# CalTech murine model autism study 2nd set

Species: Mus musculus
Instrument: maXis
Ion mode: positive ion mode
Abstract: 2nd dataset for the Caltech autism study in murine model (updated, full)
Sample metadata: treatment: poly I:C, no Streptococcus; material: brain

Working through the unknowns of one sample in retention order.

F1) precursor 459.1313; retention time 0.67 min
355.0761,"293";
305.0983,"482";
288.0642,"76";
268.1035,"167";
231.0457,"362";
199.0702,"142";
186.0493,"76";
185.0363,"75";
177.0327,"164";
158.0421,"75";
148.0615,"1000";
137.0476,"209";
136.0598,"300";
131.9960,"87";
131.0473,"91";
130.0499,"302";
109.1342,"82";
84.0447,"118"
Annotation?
Likely metal adduct ion. Estimated probability 0.52.

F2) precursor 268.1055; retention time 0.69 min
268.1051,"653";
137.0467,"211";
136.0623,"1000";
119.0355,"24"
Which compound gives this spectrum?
[M+H]+ of C10H13N5O4, probably Adenosine, Nc1ncnc2c1ncn2C1OC(CO)C(O)C1O. Class: Purine nucleosides. Estimated probability 0.84.
Possible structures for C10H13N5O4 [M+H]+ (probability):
  Adenosine, Nc1ncnc2c1ncn2C1OC(CO)C(O)C1O (84%)
  something else (16%)
Peaks:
  136.0623 = C5H6N5+ protonated adenine
  137.0467 = C5H5N4O+ (C5H9NO3 lost)
  268.1051 = C10H14N5O4+ (precursor)

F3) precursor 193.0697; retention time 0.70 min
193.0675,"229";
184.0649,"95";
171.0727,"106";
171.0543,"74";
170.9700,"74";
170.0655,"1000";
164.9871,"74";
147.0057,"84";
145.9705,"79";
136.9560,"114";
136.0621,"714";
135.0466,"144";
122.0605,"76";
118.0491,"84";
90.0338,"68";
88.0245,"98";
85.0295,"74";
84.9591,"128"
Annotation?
No annotation.

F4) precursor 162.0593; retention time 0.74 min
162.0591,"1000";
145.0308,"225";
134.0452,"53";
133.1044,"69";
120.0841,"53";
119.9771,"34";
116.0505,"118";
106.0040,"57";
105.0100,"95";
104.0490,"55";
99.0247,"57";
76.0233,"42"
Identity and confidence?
Tentative composition C6H12NO2S+.

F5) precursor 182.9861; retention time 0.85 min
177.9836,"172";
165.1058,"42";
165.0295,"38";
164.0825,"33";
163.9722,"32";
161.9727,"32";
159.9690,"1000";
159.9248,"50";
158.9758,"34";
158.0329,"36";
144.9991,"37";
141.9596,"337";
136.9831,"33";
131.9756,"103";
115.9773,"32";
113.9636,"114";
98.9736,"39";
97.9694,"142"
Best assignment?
Likely inorganic or metal-containing ion. Estimated probability 0.80.

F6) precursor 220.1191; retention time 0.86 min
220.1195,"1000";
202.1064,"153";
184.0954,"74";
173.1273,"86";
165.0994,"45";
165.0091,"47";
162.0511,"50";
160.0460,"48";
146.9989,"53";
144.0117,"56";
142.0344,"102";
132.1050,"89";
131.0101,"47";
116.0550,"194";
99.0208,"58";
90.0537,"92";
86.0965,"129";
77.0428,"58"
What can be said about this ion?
Tentative composition C9H18NO5+.

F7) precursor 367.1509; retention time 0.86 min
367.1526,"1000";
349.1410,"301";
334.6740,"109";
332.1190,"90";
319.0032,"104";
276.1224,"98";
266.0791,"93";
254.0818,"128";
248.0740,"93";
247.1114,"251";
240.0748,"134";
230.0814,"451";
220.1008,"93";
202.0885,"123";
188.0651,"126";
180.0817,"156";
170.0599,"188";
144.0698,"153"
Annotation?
Tentatively Tryptophan 2-C-mannoside, NC(Cc1c(C2OC(CO)C(O)C(O)C2O)[nH]c2ccccc12)C(=O)O or a related isomer (C17H22N2O7, [M+H]+). Class: Indoles and derivatives. Estimated probability 0.58.
Possible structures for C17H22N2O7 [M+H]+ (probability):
  Tryptophan 2-C-mannoside, NC(Cc1c(C2OC(CO)C(O)C(O)C2O)[nH]c2ccccc12)C(=O)O (43%)
  NC(Cc1c[nH]c2ccccc12)C(=O)C(O)C(=O)C(O)C(O)C(O)CO (4%)
  something else (53%)
Peaks:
  144.0698 = C9H8N2+•
  170.0599 = C11H8NO+ (C6H15NO6 lost)
  180.0817 = C13H10N+ (C4H13NO7 lost)
  202.0885 = C12H12NO2+ (C5H11NO5 lost)
  220.1008 = C15H12N2+•
  230.0814 = C13H12NO3+ (C4H11NO4 lost)
  240.0748 = C10H12N2O5+•
  254.0818 = C15H12NO3+ (C2H11NO4 lost)
  266.0791 = C13H14O6+•
  276.1224 = C15H18NO4+ (C2H5NO3 lost)
  349.1410 = C17H21N2O6+ (H2O lost)
  367.1526 = C17H23N2O7+ (precursor)

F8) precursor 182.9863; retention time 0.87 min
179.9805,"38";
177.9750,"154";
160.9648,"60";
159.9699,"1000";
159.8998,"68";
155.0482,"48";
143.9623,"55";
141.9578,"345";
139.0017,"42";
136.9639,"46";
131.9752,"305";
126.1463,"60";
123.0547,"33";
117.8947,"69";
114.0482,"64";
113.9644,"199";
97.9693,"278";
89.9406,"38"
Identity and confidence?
Likely inorganic or metal-containing ion. Estimated probability 0.80.
